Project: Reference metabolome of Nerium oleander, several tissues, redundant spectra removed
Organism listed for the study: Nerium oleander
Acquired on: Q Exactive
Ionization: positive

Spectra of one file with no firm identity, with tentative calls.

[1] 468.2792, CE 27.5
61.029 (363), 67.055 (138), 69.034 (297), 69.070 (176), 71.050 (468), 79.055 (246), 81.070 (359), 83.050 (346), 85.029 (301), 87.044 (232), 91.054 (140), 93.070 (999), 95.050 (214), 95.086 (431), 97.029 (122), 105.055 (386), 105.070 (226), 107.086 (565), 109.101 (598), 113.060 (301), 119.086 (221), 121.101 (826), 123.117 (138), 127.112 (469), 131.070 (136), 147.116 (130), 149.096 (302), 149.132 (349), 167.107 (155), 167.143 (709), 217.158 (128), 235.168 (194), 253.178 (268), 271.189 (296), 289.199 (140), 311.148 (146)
Ion C21H42NO10+, likely [M+NH4]+ of C21H38O10; structure open.
Fragment ions: 271.189 C15H27O4+ | 235.168 C15H23O2+ | 217.158 C15H21O+ | 167.143 C11H19O+ | 167.107 C10H15O2+ | 149.132 C11H17+ | 149.096 C10H13O+ | 131.070 C6H11O3+ | 127.112 C8H15O+ | 123.117 C9H15+ | 121.101 C9H13+ | 119.086 C9H11+ | 113.060 C6H9O2+ | 109.101 C8H13+ | 107.086 C8H11+ | 105.070 C8H9+ | 105.055 C4H9O3+ | 97.029 C5H5O2+ | 95.086 C7H11+ | 95.050 C6H7O+ | 93.070 C7H9+ | 91.054 C7H7+ | 87.044 C4H7O2+ | 85.029 C4H5O2+ | 83.050 C5H7O+ | 81.070 C6H9+ | 79.055 C6H7+ | 71.050 C4H7O+ | 69.070 C5H9+ | 69.034 C4H5O+ | 67.055 C5H7+ | 61.029 C2H5O2+

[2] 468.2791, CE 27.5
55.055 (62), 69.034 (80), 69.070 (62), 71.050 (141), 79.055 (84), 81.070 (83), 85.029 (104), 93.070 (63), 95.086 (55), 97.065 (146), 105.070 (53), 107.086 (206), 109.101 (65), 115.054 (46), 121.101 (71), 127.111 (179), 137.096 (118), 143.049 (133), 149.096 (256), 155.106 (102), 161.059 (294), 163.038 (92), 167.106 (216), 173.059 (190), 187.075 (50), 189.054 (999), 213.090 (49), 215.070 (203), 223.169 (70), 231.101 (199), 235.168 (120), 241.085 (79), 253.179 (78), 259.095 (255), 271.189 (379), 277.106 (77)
Ion formula probably C21H42NO10+.
Fragment ions: 271.189 C15H27O4+ | 253.179 C15H25O3+ | 241.085 C15H13O3+ | 235.168 C15H23O2+ | 231.101 C14H15O3+ | 223.169 C14H23O2+ | 215.070 C13H11O3+ | 189.054 C11H9O3+ | 187.075 C12H11O2+ | 173.059 C11H9O2+ | 167.106 C10H15O2+ | 163.038 C9H7O3+ | 161.059 C10H9O2+ | 155.106 C9H15O2+ | 149.096 C10H13O+ | 143.049 C10H7O+ | 137.096 C9H13O+ | 127.111 C8H15O+ | 121.101 C9H13+ | 115.054 C9H7+ | 109.101 C8H13+ | 107.086 C8H11+ | 105.070 C8H9+ | 97.065 C6H9O+ | 95.086 C7H11+ | 93.070 C7H9+ | 85.029 C4H5O2+ | 81.070 C6H9+ | 79.055 C6H7+ | 71.050 C4H7O+ | 69.070 C5H9+ | 69.034 C4H5O+ | 55.055 C4H7+
Ranked candidates for C21H38O10 [M+NH4]+: Atractyloside B, CC(C)(OC1OC(CO)C(O)C(O)C1O)C1CCC(O)(CO)C2CC(O)C(C)(O)C2C1: 0.15 | other: 0.85

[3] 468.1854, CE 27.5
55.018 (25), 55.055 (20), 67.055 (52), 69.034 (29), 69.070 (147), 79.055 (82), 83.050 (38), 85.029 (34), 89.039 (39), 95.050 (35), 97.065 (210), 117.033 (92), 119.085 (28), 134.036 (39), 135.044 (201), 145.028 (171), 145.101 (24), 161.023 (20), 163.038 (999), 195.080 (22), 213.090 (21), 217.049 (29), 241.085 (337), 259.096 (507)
Ion C22H30NO10+, likely [M+NH4]+ of C22H26O10; structure open.
Fragment ions: 259.096 C15H15O4+ | 241.085 C15H13O3+ | 163.038 C9H7O3+ | 145.028 C9H5O2+ | 135.044 C8H7O2+ | 117.033 C8H5O+ | 97.065 C6H9O+ | 79.055 C6H7+ | 69.070 C5H9+ | 67.055 C5H7+

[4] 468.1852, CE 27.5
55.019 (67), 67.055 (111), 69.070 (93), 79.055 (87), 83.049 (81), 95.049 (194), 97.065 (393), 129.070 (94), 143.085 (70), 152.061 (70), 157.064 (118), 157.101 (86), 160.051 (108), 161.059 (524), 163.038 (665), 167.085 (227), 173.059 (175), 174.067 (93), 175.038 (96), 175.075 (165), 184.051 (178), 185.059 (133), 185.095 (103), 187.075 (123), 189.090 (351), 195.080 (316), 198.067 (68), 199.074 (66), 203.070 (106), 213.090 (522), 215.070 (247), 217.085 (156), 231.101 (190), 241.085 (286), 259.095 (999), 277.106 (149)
Ion C22H30NO10+, likely [M+NH4]+ of C22H26O10; structure open.
Fragment ions: 259.095 C15H15O4+ | 241.085 C15H13O3+ | 231.101 C14H15O3+ | 217.085 C13H13O3+ | 215.070 C13H11O3+ | 213.090 C14H13O2+ | 203.070 C12H11O3+ | 195.080 C14H11O+ | 189.090 C12H13O2+ | 187.075 C12H11O2+ | 185.059 C12H9O2+ | 184.051 C12H8O2+• | 175.075 C11H11O2+ | 175.038 C10H7O3+ | 173.059 C11H9O2+ | 167.085 C13H11+ | 163.038 C9H7O3+ | 161.059 C10H9O2+ | 160.051 C10H8O2+• | 157.101 C12H13+ | 157.064 C11H9O+ | 143.085 C11H11+ | 129.070 C10H9+ | 97.065 C6H9O+ | 95.049 C6H7O+ | 83.049 C5H7O+ | 79.055 C6H7+ | 69.070 C5H9+ | 67.055 C5H7+ | 55.019 C3H3O+

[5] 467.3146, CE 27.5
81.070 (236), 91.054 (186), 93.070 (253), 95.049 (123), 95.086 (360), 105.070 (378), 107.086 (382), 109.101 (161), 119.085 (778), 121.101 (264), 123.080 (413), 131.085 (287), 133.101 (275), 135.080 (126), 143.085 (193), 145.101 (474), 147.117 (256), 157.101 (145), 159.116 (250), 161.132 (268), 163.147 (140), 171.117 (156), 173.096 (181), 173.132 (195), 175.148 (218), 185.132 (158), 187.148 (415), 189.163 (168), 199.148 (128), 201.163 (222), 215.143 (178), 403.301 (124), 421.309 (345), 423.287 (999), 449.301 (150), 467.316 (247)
Composition C30H43O4+; not identified further.
Fragment ions: 467.316 precursor | 421.309 C29H41O2+ (loss of CH2O2) | 403.301 C29H39O+ (loss of CH2O2 + H2O) | 215.143 C15H19O+ | 201.163 C15H21+ | 199.148 C15H19+ | 189.163 C14H21+ | 187.148 C14H19+ | 185.132 C14H17+ | 175.148 C13H19+ | 173.132 C13H17+ | 173.096 C12H13O+ | 171.117 C13H15+ | 163.147 C12H19+ | 161.132 C12H17+ | 159.116 C12H15+ | 157.101 C12H13+ | 147.117 C11H15+ | 145.101 C11H13+ | 143.085 C11H11+ | 135.080 C9H11O+ | 133.101 C10H13+ | 131.085 C10H11+ | 123.080 C8H11O+ | 121.101 C9H13+ | 119.085 C9H11+ | 109.101 C8H13+ | 107.086 C8H11+ | 105.070 C8H9+ | 95.086 C7H11+ | 95.049 C6H7O+ | 93.070 C7H9+ | 91.054 C7H7+ | 81.070 C6H9+

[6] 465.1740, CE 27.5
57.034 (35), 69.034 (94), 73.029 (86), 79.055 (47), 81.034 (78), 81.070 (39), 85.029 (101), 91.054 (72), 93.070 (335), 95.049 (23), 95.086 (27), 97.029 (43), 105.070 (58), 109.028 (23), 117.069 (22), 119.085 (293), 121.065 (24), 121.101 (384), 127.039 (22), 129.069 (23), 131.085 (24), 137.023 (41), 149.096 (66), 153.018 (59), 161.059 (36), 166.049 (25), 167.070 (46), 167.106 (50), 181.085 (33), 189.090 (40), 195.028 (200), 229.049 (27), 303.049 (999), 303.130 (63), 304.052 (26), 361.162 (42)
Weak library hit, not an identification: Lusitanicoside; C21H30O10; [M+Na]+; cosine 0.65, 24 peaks. Candidate ion formulas, none certain: C23H29O10+ 0.86. Top candidate: [M+H]+ of C23H28O10. If C23H29O10+: fragment formulas: 303.049 C15H11O7+, 195.028 C9H7O5+, 189.090 C12H13O2+, 167.106 C10H15O2+, 167.070 C9H11O3+, 153.018 C7H5O4+, 149.096 C10H13O+, 137.023 C7H5O3+, 121.101 C9H13+, 119.085 C9H11+, 105.070 C8H9+, 97.029 C5H5O2+, 93.070 C7H9+, 91.054 C7H7+, 85.029 C4H5O2+, 81.034 C5H5O+, 79.055 C6H7+, 73.029 C3H5O2+, 69.034 C4H5O+.

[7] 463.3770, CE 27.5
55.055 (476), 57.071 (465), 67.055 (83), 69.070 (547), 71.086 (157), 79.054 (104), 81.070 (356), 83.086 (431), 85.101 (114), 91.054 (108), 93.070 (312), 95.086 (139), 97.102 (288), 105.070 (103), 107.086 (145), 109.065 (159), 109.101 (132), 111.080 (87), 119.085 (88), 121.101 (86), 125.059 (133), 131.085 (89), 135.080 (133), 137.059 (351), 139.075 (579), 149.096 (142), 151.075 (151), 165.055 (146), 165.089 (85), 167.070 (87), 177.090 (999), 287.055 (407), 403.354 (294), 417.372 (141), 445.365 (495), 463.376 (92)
Ion C29H51O4+, likely [M+H]+ of C29H50O4; structure open.
Fragment ions: 463.376 precursor | 417.372 C28H49O2+ (loss of CH2O2) | 177.090 C11H13O2+ | 167.070 C9H11O3+ | 165.055 C9H9O3+ | 151.075 C9H11O2+ | 149.096 C10H13O+ | 139.075 C8H11O2+ | 137.059 C8H9O2+ | 135.080 C9H11O+ | 131.085 C10H11+ | 125.059 C7H9O2+ | 121.101 C9H13+ | 119.085 C9H11+ | 111.080 C7H11O+ | 109.101 C8H13+ | 109.065 C7H9O+ | 107.086 C8H11+ | 105.070 C8H9+ | 97.102 C7H13+ | 95.086 C7H11+ | 93.070 C7H9+ | 91.054 C7H7+ | 85.101 C6H13+ | 83.086 C6H11+ | 81.070 C6H9+ | 79.054 C6H7+ | 71.086 C5H11+ | 69.070 C5H9+ | 67.055 C5H7+ | 57.071 C4H9+ | 55.055 C4H7+
Ranked candidates for C29H50O4 [M+H]+: CC1=C(C)C(=O)C2(CCC(C)(O)CCCC(C)CCCC(C)CCCC(C)C)OC2(C)C1=O: 0.12 | Alpha-Tocospiro A, CC(=O)C1(O)C(C)=C(C)C(=O)C12CCC(C)(CCCC(C)CCCC(C)CCCC(C)C)O2: 0.08 | CC1=C(CCC(C)(O)CCCC(C)CCCC(C)CCCC(C)C)C(=O)C2(C)OC2(C)C1=O: 0.08 | CC(=O)C12OC(C)(CCCC(C)CCCC(C)CCCC(C)C)CCC1(O)C(=O)C(C)=C2C: 0.06 | CC1=C(C)C(=O)C2(CCC(C)(CCCC(C)CCCC(C)CCCC(C)C)O2)C(C)(O)C1=O: 0.04 | other: 0.62

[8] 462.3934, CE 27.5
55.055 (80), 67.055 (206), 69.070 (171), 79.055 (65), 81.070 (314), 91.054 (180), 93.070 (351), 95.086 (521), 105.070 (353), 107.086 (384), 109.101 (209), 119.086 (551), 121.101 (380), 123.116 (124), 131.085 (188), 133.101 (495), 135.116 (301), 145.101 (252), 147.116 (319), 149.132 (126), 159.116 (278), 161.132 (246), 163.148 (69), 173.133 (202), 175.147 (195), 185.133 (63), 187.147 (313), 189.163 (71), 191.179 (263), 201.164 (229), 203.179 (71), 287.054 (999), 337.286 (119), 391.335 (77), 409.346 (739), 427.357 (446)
Ion C29H52NO3+, likely [M+NH4]+ of C29H48O3; structure open.
Fragment ions: 427.357 C29H47O2+ (loss of H2O + NH3) | 409.346 C29H45O+ (loss of 2 H2O + NH3) | 391.335 C29H43+ (loss of H9NO3) | 203.179 C15H23+ | 201.164 C15H21+ | 191.179 C14H23+ | 189.163 C14H21+ | 187.147 C14H19+ | 185.133 C14H17+ | 175.147 C13H19+ | 173.133 C13H17+ | 163.148 C12H19+ | 161.132 C12H17+ | 159.116 C12H15+ | 149.132 C11H17+ | 147.116 C11H15+ | 145.101 C11H13+ | 135.116 C10H15+ | 133.101 C10H13+ | 131.085 C10H11+ | 123.116 C9H15+ | 121.101 C9H13+ | 119.086 C9H11+ | 109.101 C8H13+ | 107.086 C8H11+ | 105.070 C8H9+ | 95.086 C7H11+ | 93.070 C7H9+ | 91.054 C7H7+ | 81.070 C6H9+ | 79.055 C6H7+ | 69.070 C5H9+ | 67.055 C5H7+ | 55.055 C4H7+

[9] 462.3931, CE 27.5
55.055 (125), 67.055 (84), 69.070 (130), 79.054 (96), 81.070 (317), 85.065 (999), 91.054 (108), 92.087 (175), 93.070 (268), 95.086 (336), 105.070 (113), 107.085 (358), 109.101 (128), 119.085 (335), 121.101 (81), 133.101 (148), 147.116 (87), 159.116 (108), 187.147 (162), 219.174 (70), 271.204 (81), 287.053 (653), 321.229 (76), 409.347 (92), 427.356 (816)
Ion C29H52NO3+, likely [M+NH4]+ of C29H48O3; structure open.
Fragment ions: 427.356 C29H47O2+ (loss of H2O + NH3) | 409.347 C29H45O+ (loss of 2 H2O + NH3) | 219.174 C15H23O+ | 187.147 C14H19+ | 159.116 C12H15+ | 147.116 C11H15+ | 133.101 C10H13+ | 121.101 C9H13+ | 119.085 C9H11+ | 109.101 C8H13+ | 107.085 C8H11+ | 105.070 C8H9+ | 95.086 C7H11+ | 93.070 C7H9+ | 91.054 C7H7+ | 85.065 C5H9O+ | 81.070 C6H9+ | 79.054 C6H7+ | 69.070 C5H9+ | 67.055 C5H7+ | 55.055 C4H7+

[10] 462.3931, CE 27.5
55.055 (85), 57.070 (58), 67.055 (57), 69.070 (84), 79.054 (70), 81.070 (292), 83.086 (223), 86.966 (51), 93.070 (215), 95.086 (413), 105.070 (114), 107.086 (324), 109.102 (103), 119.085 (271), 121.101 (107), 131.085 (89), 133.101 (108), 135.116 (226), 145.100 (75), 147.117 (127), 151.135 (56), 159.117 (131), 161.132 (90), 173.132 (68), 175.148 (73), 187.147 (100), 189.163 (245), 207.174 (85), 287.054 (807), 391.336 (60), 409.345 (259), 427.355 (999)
Ion C29H52NO3+, likely [M+NH4]+ of C29H48O3; structure open.
Fragment ions: 427.355 C29H47O2+ (loss of H2O + NH3) | 409.345 C29H45O+ (loss of 2 H2O + NH3) | 391.336 C29H43+ (loss of H9NO3) | 207.174 C14H23O+ | 189.163 C14H21+ | 187.147 C14H19+ | 175.148 C13H19+ | 173.132 C13H17+ | 161.132 C12H17+ | 159.117 C12H15+ | 147.117 C11H15+ | 145.100 C11H13+ | 135.116 C10H15+ | 133.101 C10H13+ | 131.085 C10H11+ | 121.101 C9H13+ | 119.085 C9H11+ | 109.102 C8H13+ | 107.086 C8H11+ | 105.070 C8H9+ | 95.086 C7H11+ | 93.070 C7H9+ | 83.086 C6H11+ | 81.070 C6H9+ | 79.054 C6H7+ | 69.070 C5H9+ | 67.055 C5H7+ | 57.070 C4H9+ | 55.055 C4H7+

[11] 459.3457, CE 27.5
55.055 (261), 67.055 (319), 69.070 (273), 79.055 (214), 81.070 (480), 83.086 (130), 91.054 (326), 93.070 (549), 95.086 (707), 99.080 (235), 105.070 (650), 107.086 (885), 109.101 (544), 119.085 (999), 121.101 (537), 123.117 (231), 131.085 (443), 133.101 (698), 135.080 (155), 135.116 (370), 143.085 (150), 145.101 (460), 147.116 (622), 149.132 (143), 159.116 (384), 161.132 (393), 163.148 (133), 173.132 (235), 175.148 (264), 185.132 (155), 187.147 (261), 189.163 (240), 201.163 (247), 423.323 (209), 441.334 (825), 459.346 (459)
Ion C29H47O4+, likely [M+H]+ of C29H46O4; structure open. Likely class: Prenol lipids.
Fragment ions: 459.346 precursor | 201.163 C15H21+ | 187.147 C14H19+ | 185.132 C14H17+ | 175.148 C13H19+ | 173.132 C13H17+ | 163.148 C12H19+ | 161.132 C12H17+ | 159.116 C12H15+ | 149.132 C11H17+ | 147.116 C11H15+ | 145.101 C11H13+ | 143.085 C11H11+ | 135.116 C10H15+ | 135.080 C9H11O+ | 133.101 C10H13+ | 131.085 C10H11+ | 123.117 C9H15+ | 121.101 C9H13+ | 119.085 C9H11+ | 109.101 C8H13+ | 107.086 C8H11+ | 105.070 C8H9+ | 99.080 C6H11O+ | 95.086 C7H11+ | 93.070 C7H9+ | 91.054 C7H7+ | 83.086 C6H11+ | 81.070 C6H9+ | 79.055 C6H7+ | 69.070 C5H9+ | 67.055 C5H7+ | 55.055 C4H7+

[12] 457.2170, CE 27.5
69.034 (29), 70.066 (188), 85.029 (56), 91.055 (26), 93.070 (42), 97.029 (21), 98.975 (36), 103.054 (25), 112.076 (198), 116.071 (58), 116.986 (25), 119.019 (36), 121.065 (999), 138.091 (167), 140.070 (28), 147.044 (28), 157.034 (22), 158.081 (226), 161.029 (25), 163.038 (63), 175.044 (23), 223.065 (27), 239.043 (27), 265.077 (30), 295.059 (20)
Candidate ion formulas, none certain: C21H33N2O9+ 0.60. If C21H33N2O9+: assigned ions: 163.038 C9H7O3+, 158.081 C7H12NO3+, 138.091 C8H12NO+, 121.065 C8H9O+, 116.071 C5H10NO2+, 112.076 C6H10NO+, 93.070 C7H9+, 85.029 C4H5O2+, 70.066 C4H8N+.

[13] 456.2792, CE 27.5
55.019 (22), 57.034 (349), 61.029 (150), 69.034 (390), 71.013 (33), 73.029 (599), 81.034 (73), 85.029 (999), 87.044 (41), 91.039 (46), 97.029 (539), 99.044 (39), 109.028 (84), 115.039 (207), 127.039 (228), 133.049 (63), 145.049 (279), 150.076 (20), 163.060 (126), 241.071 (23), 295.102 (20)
Tentatively CCCCCCCCOC1OC(COC2OC(C)C(O)C(O)C2O)C(O)C(O)C1O or a related isomer (C20H38O10, [M+NH4]+). Likely class: Fatty Acyls.
Fragment ions: 163.060 C6H11O5+ | 145.049 C6H9O4+ | 133.049 C5H9O4+ | 127.039 C6H7O3+ | 115.039 C5H7O3+ | 109.028 C6H5O2+ | 97.029 C5H5O2+ | 91.039 C3H7O3+ | 87.044 C4H7O2+ | 85.029 C4H5O2+ | 81.034 C5H5O+ | 73.029 C3H5O2+ | 69.034 C4H5O+ | 61.029 C2H5O2+ | 57.034 C3H5O+

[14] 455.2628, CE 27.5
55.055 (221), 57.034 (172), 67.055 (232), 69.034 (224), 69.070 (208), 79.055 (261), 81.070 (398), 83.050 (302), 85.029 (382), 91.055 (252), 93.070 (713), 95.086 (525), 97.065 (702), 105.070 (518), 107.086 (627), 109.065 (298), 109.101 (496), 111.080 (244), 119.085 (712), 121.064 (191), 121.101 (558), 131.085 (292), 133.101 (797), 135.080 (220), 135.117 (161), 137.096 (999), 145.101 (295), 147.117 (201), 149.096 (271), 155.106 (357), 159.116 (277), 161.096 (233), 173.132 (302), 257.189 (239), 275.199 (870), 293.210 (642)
Ion C24H39O8+, likely [M+H]+ of C24H38O8; structure open.
Fragment ions: 293.210 C18H29O3+ | 275.199 C18H27O2+ | 257.189 C18H25O+ | 173.132 C13H17+ | 161.096 C11H13O+ | 159.116 C12H15+ | 155.106 C9H15O2+ | 149.096 C10H13O+ | 147.117 C11H15+ | 145.101 C11H13+ | 137.096 C9H13O+ | 135.117 C10H15+ | 135.080 C9H11O+ | 133.101 C10H13+ | 131.085 C10H11+ | 121.101 C9H13+ | 121.064 C8H9O+ | 119.085 C9H11+ | 111.080 C7H11O+ | 109.101 C8H13+ | 109.065 C7H9O+ | 107.086 C8H11+ | 105.070 C8H9+ | 97.065 C6H9O+ | 95.086 C7H11+ | 93.070 C7H9+ | 91.055 C7H7+ | 85.029 C4H5O2+ | 83.050 C5H7O+ | 81.070 C6H9+ | 79.055 C6H7+ | 69.070 C5H9+ | 69.034 C4H5O+ | 67.055 C5H7+ | 57.034 C3H5O+ | 55.055 C4H7+

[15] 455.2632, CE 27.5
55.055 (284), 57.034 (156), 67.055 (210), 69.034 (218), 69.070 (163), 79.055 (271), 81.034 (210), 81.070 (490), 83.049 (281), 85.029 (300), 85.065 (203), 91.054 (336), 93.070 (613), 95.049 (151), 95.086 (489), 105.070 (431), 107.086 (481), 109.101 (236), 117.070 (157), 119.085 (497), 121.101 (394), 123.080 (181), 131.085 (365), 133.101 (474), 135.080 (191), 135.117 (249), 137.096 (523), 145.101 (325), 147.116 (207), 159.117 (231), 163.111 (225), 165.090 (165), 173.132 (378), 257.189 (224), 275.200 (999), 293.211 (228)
Ion C24H39O8+, likely [M+H]+ of C24H38O8; structure open.
Fragment ions: 293.211 C18H29O3+ | 275.200 C18H27O2+ | 257.189 C18H25O+ | 173.132 C13H17+ | 165.090 C10H13O2+ | 163.111 C11H15O+ | 159.117 C12H15+ | 147.116 C11H15+ | 145.101 C11H13+ | 137.096 C9H13O+ | 135.117 C10H15+ | 135.080 C9H11O+ | 133.101 C10H13+ | 131.085 C10H11+ | 123.080 C8H11O+ | 121.101 C9H13+ | 119.085 C9H11+ | 117.070 C9H9+ | 109.101 C8H13+ | 107.086 C8H11+ | 105.070 C8H9+ | 95.086 C7H11+ | 95.049 C6H7O+ | 93.070 C7H9+ | 91.054 C7H7+ | 85.065 C5H9O+ | 85.029 C4H5O2+ | 83.049 C5H7O+ | 81.070 C6H9+ | 81.034 C5H5O+ | 79.055 C6H7+ | 69.070 C5H9+ | 69.034 C4H5O+ | 67.055 C5H7+ | 57.034 C3H5O+ | 55.055 C4H7+

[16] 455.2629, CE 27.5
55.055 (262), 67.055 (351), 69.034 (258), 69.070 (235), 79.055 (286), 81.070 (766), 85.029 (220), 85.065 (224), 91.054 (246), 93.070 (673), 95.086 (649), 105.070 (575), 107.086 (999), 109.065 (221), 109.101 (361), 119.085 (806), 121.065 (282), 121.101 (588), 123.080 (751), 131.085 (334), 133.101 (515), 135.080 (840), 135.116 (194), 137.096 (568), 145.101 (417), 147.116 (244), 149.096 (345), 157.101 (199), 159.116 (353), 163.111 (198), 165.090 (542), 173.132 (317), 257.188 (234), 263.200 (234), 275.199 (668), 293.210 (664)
Ion C24H39O8+, likely [M+H]+ of C24H38O8; structure open.
Fragment ions: 275.199 C18H27O2+ | 263.200 C17H27O2+ | 173.132 C13H17+ | 165.090 C10H13O2+ | 163.111 C11H15O+ | 159.116 C12H15+ | 157.101 C12H13+ | 149.096 C10H13O+ | 147.116 C11H15+ | 145.101 C11H13+ | 137.096 C9H13O+ | 135.116 C10H15+ | 135.080 C9H11O+ | 133.101 C10H13+ | 131.085 C10H11+ | 123.080 C8H11O+ | 121.101 C9H13+ | 121.065 C8H9O+ | 119.085 C9H11+ | 109.101 C8H13+ | 109.065 C7H9O+ | 107.086 C8H11+ | 105.070 C8H9+ | 95.086 C7H11+ | 93.070 C7H9+ | 91.054 C7H7+ | 85.065 C5H9O+ | 85.029 C4H5O2+ | 81.070 C6H9+ | 79.055 C6H7+ | 69.070 C5H9+ | 69.034 C4H5O+ | 67.055 C5H7+ | 55.055 C4H7+
